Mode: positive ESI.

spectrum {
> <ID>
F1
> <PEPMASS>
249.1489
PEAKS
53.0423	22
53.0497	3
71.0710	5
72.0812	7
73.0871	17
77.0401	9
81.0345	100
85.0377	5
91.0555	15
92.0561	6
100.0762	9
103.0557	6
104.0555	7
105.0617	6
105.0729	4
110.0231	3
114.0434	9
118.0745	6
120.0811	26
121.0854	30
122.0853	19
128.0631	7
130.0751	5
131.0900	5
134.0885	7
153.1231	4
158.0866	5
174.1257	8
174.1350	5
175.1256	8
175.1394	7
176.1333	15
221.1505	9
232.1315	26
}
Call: Formula candidates: C15H21O3+, score 0.54. Under C15H21O3+: fragment formulas: 121.0854 C5H13O3+, 91.0555 C7H7+, 81.0345 C5H5O+. tR 805 s.

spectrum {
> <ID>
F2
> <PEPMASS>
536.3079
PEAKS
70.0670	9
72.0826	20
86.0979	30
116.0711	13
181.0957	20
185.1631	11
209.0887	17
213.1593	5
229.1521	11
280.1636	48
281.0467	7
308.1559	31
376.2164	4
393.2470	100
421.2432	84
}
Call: Likely formula C26H41N5O7 ([M+H]+, ion C26H42N5O7+). Class: Polypeptides. tR 799 s.
Peaks: m/z 116.0711 C5H10NO2+; m/z 209.0887 C5H13N4O5+; m/z 213.1593 C11H21N2O2+; m/z 308.1559 C10H22N5O6+; m/z 421.2432 C21H33N4O5+
Ranked candidates for C26H41N5O7 [M+H]+: 11% CCC(C)C(NC(=O)C(NC(=O)C1CCCN1C(=O)C1CCC(=O)N1)C(C)C)C(=O)N1CCCC1C(=O)O (in silico); 89% something else

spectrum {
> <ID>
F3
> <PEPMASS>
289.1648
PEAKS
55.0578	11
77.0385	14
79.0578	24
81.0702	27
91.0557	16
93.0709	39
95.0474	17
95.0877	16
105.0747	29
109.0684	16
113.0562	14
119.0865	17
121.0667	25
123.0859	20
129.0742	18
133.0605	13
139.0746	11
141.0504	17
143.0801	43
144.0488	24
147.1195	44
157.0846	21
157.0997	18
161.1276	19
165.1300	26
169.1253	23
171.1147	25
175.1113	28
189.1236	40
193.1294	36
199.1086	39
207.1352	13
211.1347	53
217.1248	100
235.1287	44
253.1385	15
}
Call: Ion formula probably C14H25O6+. Much of the strong signal is not assigned to this ion. tR 799 s.

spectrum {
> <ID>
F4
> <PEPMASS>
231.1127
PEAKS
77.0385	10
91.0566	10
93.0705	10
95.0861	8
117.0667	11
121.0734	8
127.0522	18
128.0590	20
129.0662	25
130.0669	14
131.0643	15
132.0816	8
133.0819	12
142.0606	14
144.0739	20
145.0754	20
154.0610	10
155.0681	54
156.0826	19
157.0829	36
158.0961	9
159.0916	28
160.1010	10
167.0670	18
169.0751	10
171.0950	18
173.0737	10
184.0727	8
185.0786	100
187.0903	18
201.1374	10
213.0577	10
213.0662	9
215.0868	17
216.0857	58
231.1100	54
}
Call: Neutral losses: C2H5NO2 to 156.0826. Low-mass fragments fit 159.0916 C10H11N2+, 132.0816 C9H10N+, 95.0861 C7H11+, 93.0705 C7H9+, 77.0385 C6H5+. Possible markers: 159.0916 (tryptophan immonium). tR 803 s.

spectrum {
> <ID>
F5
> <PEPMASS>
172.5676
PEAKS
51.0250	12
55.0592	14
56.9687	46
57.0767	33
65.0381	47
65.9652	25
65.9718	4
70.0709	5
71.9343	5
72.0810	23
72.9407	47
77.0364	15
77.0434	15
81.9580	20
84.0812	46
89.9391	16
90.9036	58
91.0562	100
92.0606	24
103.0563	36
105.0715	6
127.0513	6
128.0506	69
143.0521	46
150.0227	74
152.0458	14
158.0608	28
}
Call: No confident match or formula. tR 805 s.

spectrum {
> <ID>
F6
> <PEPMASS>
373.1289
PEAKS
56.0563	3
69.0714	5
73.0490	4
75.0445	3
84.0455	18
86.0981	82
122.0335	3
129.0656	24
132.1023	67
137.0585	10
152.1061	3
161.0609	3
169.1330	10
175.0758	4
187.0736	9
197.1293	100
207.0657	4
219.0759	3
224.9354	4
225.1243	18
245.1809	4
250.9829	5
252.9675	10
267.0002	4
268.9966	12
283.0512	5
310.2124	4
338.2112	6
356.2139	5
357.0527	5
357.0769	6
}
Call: Low-mass fragments fit 129.0656 C5H9N2O2+, 84.0455 C4H6NO+. Possible markers: 84.0455 (glutamate or glutamine fragment). tR 799 s.

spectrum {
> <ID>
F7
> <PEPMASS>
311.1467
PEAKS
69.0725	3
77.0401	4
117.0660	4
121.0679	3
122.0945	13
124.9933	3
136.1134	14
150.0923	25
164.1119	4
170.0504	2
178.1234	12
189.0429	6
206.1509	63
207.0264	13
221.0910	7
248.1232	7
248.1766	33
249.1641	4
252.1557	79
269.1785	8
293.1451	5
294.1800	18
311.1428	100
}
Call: Low-mass fragments fit 150.0923 C9H12NO+. tR 799 s.

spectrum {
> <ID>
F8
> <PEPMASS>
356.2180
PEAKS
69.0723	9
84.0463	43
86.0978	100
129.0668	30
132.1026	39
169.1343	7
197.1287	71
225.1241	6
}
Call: Composition C17H30N3O5+; not identified further. tR 801 s.

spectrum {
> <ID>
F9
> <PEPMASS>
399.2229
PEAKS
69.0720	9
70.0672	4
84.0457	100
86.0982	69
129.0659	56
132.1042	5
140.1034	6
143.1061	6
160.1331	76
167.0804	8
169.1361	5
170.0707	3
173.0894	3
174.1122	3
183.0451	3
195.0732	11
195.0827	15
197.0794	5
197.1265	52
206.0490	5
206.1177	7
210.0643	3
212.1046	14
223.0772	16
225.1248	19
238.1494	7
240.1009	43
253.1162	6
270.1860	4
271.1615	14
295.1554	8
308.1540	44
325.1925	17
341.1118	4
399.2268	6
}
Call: Likely formula C18H30N4O6 ([M+H]+, ion C18H31N4O6+). Class: Carboxylic acids and derivatives. tR 801 s.
Peaks: m/z 84.0457 C4H6NO+; m/z 129.0659 C5H9N2O2+; m/z 143.1061 C8H15O2+; m/z 160.1331 C8H18NO2+; m/z 195.0732 C4H11N4O5+; m/z 206.1177 C12H16NO2+; m/z 223.0772 C15H11O2+; m/z 225.1248 C11H17N2O3+; m/z 240.1009 C15H14NO2+; m/z 253.1162 C7H17N4O6+; m/z 271.1615 C8H23N4O6+; m/z 399.2268 precursor

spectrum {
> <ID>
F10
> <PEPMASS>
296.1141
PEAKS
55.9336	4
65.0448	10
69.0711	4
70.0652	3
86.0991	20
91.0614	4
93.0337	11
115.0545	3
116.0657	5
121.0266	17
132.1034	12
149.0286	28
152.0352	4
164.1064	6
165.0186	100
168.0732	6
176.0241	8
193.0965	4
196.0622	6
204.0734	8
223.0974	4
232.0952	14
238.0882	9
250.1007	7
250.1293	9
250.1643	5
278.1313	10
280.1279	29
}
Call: Likely formula C14H17NO6 ([M+H]+, ion C14H18NO6+). A better scan would help confirm this. tR 804 s.
Peaks: m/z 69.0711 C5H9+; m/z 93.0337 C6H5O+; m/z 132.1034 C6H14NO2+; m/z 164.1064 C10H14NO+; m/z 165.0186 C8H5O4+; m/z 196.0622 C9H10NO4+; m/z 223.0974 C12H15O4+ loss of C2H3NO2

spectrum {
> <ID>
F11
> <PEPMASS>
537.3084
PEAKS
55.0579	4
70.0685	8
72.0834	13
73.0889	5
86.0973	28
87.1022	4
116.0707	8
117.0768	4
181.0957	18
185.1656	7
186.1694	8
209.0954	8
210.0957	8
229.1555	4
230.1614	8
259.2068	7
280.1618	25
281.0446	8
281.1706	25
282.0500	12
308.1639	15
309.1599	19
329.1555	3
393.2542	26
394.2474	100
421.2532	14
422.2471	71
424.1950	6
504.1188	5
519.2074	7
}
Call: Ion formula probably C26H42N5O7+. The selected precursor is its M+1 isotope peak. tR 801 s.

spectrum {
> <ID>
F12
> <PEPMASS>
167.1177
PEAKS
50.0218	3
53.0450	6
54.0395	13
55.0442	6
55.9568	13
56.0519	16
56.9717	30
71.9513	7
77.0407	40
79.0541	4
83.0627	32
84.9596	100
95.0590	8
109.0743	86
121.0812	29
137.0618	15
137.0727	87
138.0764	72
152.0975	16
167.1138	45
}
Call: Ion formula probably C9H15N2O+. A better scan would help confirm this. Much of the strong signal is not assigned to this ion. tR 804 s.

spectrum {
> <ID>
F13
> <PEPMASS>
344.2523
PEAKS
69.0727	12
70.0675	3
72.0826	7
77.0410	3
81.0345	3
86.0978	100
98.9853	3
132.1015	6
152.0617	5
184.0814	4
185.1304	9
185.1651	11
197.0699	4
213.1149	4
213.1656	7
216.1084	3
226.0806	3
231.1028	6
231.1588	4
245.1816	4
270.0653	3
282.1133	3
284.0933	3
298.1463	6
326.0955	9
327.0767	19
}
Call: Ion formula probably C17H34N3O4+. tR 803 s.
Peaks: m/z 86.0978 C5H12N+; m/z 132.1015 C6H14NO2+; m/z 185.1651 C10H21N2O+; m/z 213.1656 C16H21+; m/z 231.1588 C12H23O4+
Ranked candidates for C17H33N3O4 [M+H]+: 9% Leu-Val-Ile, CCC(C)C(NC(=O)C(NC(=O)C(N)CC(C)C)C(C)C)C(=O)O; 4% Val-Ile-Leu, CCC(C)C(NC(=O)C(N)C(C)C)C(=O)NC(CC(C)C)C(=O)O; 3% CCCC(N)C(=O)NC(C(=O)NC(C(=O)O)C(C)CC)C(C)CC (in silico); 3% Ile-Ile-Val, CCC(C)C(N)C(=O)NC(C(=O)NC(C(=O)O)C(C)C)C(C)CC; 81% something else

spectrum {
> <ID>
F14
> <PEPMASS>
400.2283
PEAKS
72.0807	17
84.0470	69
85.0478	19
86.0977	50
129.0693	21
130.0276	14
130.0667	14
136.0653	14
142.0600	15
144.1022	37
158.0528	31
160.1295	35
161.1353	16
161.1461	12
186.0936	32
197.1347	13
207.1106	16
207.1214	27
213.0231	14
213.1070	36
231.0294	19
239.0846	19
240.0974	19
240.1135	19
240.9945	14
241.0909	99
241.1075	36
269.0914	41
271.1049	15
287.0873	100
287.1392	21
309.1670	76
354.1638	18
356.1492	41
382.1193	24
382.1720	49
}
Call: Ion formula probably C18H31N4O6+. The selected precursor is its M+1 isotope peak. tR 800 s.

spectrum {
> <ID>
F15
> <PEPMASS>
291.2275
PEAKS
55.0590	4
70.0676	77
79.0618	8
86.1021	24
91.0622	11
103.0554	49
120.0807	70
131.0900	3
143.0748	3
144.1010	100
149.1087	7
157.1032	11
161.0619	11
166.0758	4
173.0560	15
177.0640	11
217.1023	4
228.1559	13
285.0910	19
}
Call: Unknown. tR 805 s.

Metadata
Source given for the study: vinegar
Instrument: Agilent 5977B,  TripleTOF5600
This injection: material: commercial vinegar
Data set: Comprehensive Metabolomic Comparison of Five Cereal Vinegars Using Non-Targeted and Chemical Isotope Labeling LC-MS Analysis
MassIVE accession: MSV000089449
